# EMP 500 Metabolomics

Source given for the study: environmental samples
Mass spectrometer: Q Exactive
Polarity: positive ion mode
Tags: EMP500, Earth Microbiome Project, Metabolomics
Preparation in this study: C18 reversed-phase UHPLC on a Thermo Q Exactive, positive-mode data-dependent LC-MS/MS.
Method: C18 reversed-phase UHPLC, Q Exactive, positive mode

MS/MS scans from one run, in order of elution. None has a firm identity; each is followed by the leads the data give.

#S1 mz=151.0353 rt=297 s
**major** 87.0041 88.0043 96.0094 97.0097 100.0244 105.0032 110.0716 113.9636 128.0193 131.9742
Probably not a sample metabolite as such: magnesium adduct ion, MgC5H7N2O2+.

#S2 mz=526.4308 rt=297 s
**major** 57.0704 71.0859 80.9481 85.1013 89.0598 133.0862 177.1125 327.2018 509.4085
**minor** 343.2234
Likely CCCCCCCCCCCCCOCCOCCOCCOCCOCCOCCOCCO or a close isomer (C27H56O8, [M+NH4]+).
Structure candidates for C27H56O8 [M+NH4]+, most likely first: CCCCCCCCCCCCCOCCOCCOCCOCCOCCOCCOCCO, p=0.70; CC(C)CCCCCCCCCCOCCOCCOCCOCCOCCOCCOCCO, p=0.04; something else, p=0.26
Annotated peaks: 57.0704: C4H9+; 71.0859: C5H11+; 85.1013: C6H13+; 327.2018: C14H31O8+

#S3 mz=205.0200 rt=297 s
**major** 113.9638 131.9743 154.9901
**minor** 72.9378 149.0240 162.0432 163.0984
Reads as inorganic or metal-containing ion.

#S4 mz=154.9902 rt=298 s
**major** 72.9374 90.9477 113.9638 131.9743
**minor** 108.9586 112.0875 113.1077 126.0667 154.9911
Reads as inorganic or metal-containing ion.

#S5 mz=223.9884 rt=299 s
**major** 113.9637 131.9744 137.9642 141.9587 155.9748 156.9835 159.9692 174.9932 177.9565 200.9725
Reads as inorganic or metal-containing ion.

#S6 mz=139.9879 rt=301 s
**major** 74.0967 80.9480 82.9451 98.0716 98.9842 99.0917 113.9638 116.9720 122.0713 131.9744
Reads as inorganic or metal-containing ion. This scan alone may not settle the call.

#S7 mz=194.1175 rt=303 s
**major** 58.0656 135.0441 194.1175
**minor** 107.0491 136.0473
Likely formula C11H16NO2 ([M]+, ion C11H16NO2+).
Structure candidates for C11H16NO2 [M]+, most likely first: (4-carboxyphenyl)methyl-trimethylazanium, C[N+](C)(C)Cc1ccc(C(=O)O)cc1, p=0.57; (3-carboxyphenyl)methyl-trimethylazanium, C[N+](C)(C)Cc1cccc(C(=O)O)c1, p=0.06; something else, p=0.37
Annotated peaks: 58.0656: C3H8N+; 107.0491: C7H7O+ (C4H9NO lost); 135.0441: C8H7O2+ (C3H9N lost); 194.1175: C11H16NO2+ precursor

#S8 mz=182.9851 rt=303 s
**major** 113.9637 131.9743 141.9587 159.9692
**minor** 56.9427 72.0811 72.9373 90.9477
Reads as inorganic or metal-containing ion.

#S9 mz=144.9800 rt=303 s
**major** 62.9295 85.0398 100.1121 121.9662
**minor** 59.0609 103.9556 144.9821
Reads as inorganic or metal-containing ion. This scan alone may not settle the call.

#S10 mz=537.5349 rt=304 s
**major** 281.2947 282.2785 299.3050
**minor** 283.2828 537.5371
[M+H]+ of C34H68N2O2; a weak lead is N-[2-(hexadecanoylamino)ethyl]hexadecanamide, CCCCCCCCCCCCCCCC(=O)NCCNC(=O)CCCCCCCCCCCCCCC or something close to it.
Structure candidates for C34H68N2O2 [M+H]+, most likely first: N-[2-(hexadecanoylamino)ethyl]hexadecanamide, CCCCCCCCCCCCCCCC(=O)NCCNC(=O)CCCCCCCCCCCCCCC, p=0.68; something else, p=0.32
Annotated peaks: 281.2947: C18H37N2+; 282.2785: C18H36NO+; 299.3050: C18H39N2O+; 537.5371: C34H69N2O2+ precursor

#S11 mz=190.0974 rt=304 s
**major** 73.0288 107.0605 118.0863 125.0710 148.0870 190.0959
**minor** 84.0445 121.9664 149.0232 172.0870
Losses from the precursor: H2O to 172.0870, C2H2O to 148.0870. Fragments with one fitting formula: 172.0870 C10H10N3+, 148.0870 C8H10N3+, 107.0605 C6H7N2+, 84.0445 C4H6NO+. No confident formula. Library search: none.

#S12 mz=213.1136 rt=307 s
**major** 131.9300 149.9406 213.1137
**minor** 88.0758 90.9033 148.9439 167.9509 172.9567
Reads as inorganic or metal-containing ion.

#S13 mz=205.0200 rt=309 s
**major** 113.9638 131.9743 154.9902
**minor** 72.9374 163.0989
Reads as inorganic or metal-containing ion.

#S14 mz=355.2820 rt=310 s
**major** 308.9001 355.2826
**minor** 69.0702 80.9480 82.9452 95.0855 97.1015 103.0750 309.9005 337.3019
Tentative composition C21H39O4+. This scan alone may not settle the call.

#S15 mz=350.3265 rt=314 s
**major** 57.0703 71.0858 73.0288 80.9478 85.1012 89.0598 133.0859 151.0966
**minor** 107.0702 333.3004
[M+NH4]+ of C19H40O4; a weak lead is 2-[2-(2-tridecoxyethoxy)ethoxy]ethanol, CCCCCCCCCCCCCOCCOCCOCCO or something close to it.
Structure candidates for C19H40O4 [M+NH4]+, most likely first: 2-[2-(2-tridecoxyethoxy)ethoxy]ethanol, CCCCCCCCCCCCCOCCOCCOCCO, p=0.58; 2-[2-[2-(11-methyldodecoxy)ethoxy]ethoxy]ethanol, CC(C)CCCCCCCCCCOCCOCCOCCO, p=0.07; something else, p=0.35
Annotated peaks: 57.0703: C4H9+; 71.0858: C5H11+; 73.0288: C3H5O2+; 85.1012: C6H13+; 107.0702: C4H11O3+; 151.0966: C6H15O4+; 333.3004: C19H41O4+ (NH3 lost)

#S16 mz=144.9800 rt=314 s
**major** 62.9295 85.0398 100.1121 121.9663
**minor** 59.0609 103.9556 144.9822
Reads as inorganic or metal-containing ion. This scan alone may not settle the call.

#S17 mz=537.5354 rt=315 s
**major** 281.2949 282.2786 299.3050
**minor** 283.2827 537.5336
[M+H]+ of C34H68N2O2; a weak lead is N-[2-(hexadecanoylamino)ethyl]hexadecanamide, CCCCCCCCCCCCCCCC(=O)NCCNC(=O)CCCCCCCCCCCCCCC or something close to it.
Structure candidates for C34H68N2O2 [M+H]+, most likely first: N-[2-(hexadecanoylamino)ethyl]hexadecanamide, CCCCCCCCCCCCCCCC(=O)NCCNC(=O)CCCCCCCCCCCCCCC, p=0.68; something else, p=0.32
Annotated peaks: 281.2949: C18H37N2+; 282.2786: C18H36NO+; 299.3050: C18H39N2O+; 537.5336: C34H69N2O2+ precursor

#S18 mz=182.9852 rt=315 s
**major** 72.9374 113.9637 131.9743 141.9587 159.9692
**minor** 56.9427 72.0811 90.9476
Reads as inorganic or metal-containing ion.

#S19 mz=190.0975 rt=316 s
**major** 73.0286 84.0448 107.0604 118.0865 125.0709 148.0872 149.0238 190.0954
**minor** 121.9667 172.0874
Losses from the precursor: H2O to 172.0874, C2H2O to 148.0872. Fragments with one fitting formula: 107.0604 C6H7N2+, 84.0448 C4H6NO+. No confident formula. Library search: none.

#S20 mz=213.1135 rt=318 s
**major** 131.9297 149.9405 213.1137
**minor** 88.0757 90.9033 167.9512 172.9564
Reads as inorganic or metal-containing ion.

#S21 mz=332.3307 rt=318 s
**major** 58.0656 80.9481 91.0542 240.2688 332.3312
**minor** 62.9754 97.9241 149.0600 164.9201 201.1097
Likely Benzyl-dimethyl-tetradecylammonium, CCCCCCCCCCCCCC[N+](C)(C)Cc1ccccc1 or a close isomer (C23H42N, [M]+).
Structure candidates for C23H42N [M]+, most likely first: Benzyl-dimethyl-tetradecylammonium, CCCCCCCCCCCCCC[N+](C)(C)Cc1ccccc1, p=0.84; something else, p=0.16
Annotated peaks: 58.0656: C3H8N+; 91.0542: C7H7+; 240.2688: C16H34N+ (C7H8 lost); 332.3312: C23H42N+ precursor

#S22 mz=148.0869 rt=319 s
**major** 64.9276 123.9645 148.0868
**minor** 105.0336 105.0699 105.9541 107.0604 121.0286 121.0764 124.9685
Tentative composition C8H10N3+. This scan alone may not settle the call.

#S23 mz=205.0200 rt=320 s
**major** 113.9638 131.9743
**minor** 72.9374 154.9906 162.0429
Reads as inorganic or metal-containing ion.

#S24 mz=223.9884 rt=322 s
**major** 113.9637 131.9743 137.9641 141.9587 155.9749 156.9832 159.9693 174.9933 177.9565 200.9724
Reads as inorganic or metal-containing ion.

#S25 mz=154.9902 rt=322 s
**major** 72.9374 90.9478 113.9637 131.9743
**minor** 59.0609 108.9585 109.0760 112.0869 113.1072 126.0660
Reads as inorganic or metal-containing ion.

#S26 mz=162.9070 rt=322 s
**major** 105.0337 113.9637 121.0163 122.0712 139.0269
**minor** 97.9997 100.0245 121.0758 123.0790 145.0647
No confident formula. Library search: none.

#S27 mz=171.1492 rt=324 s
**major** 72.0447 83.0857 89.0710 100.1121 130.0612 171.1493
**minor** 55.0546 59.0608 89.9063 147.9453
Likely formula C9H18N2O ([M+H]+, ion C9H19N2O+).
Annotated peaks: 55.0546: C4H7+; 59.0608: C2H7N2+; 72.0447: C3H6NO+ (C6H13N lost); 83.0857: C6H11+ (C3H8N2O lost); 89.0710: C3H9N2O+ (C6H10 lost); 100.1121: C6H14N+ (C3H5NO lost); 171.1493: C9H19N2O+ precursor

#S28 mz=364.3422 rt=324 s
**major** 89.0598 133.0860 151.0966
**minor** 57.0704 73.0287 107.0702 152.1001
[M+NH4]+ of C20H42O4; a weak lead is 2-[2-(2-tetradecoxyethoxy)ethoxy]ethanol, CCCCCCCCCCCCCCOCCOCCOCCO or something close to it.
Structure candidates for C20H42O4 [M+NH4]+, most likely first: 2-[2-(2-tetradecoxyethoxy)ethoxy]ethanol, CCCCCCCCCCCCCCOCCOCCOCCO, p=0.59; something else, p=0.41
Annotated peaks: 73.0287: C3H5O2+; 107.0702: C4H11O3+; 151.0966: C6H15O4+

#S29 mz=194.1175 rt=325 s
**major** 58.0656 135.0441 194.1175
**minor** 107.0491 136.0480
Likely formula C11H16NO2 ([M]+, ion C11H16NO2+).
Structure candidates for C11H16NO2 [M]+, most likely first: (4-carboxyphenyl)methyl-trimethylazanium, C[N+](C)(C)Cc1ccc(C(=O)O)cc1, p=0.57; (3-carboxyphenyl)methyl-trimethylazanium, C[N+](C)(C)Cc1cccc(C(=O)O)c1, p=0.06; something else, p=0.37
Annotated peaks: 58.0656: C3H8N+; 107.0491: C7H7O+ (C4H9NO lost); 135.0441: C8H7O2+ (C3H9N lost); 194.1175: C11H16NO2+ precursor

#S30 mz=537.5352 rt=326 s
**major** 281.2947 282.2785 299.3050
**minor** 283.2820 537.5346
[M+H]+ of C34H68N2O2; a weak lead is N-[2-(hexadecanoylamino)ethyl]hexadecanamide, CCCCCCCCCCCCCCCC(=O)NCCNC(=O)CCCCCCCCCCCCCCC or something close to it. Likely class: Fatty Acyls.
Structure candidates for C34H68N2O2 [M+H]+, most likely first: N-[2-(hexadecanoylamino)ethyl]hexadecanamide, CCCCCCCCCCCCCCCC(=O)NCCNC(=O)CCCCCCCCCCCCCCC, p=0.68; something else, p=0.32
Annotated peaks: 281.2947: C18H37N2+; 282.2785: C18H36NO+; 299.3050: C18H39N2O+; 537.5346: C34H69N2O2+ precursor

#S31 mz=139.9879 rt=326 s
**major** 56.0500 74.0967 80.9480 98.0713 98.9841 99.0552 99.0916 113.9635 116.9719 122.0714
Reads as inorganic or metal-containing ion. This scan alone may not settle the call.

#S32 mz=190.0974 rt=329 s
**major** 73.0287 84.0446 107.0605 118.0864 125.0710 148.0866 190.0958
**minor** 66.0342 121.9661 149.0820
Losses from the precursor: C2H2O to 148.0866. Fragments with one fitting formula: 148.0866 C8H10N3+, 107.0605 C6H7N2+, 84.0446 C4H6NO+, 66.0342 C4H4N+. No confident formula. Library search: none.

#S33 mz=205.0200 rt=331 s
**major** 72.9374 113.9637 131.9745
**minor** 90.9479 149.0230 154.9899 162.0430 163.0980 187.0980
Reads as inorganic or metal-containing ion.

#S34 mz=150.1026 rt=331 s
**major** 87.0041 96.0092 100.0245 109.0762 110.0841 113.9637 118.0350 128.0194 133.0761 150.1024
Composition C8H12N3+; not identified further. This scan alone may not settle the call.
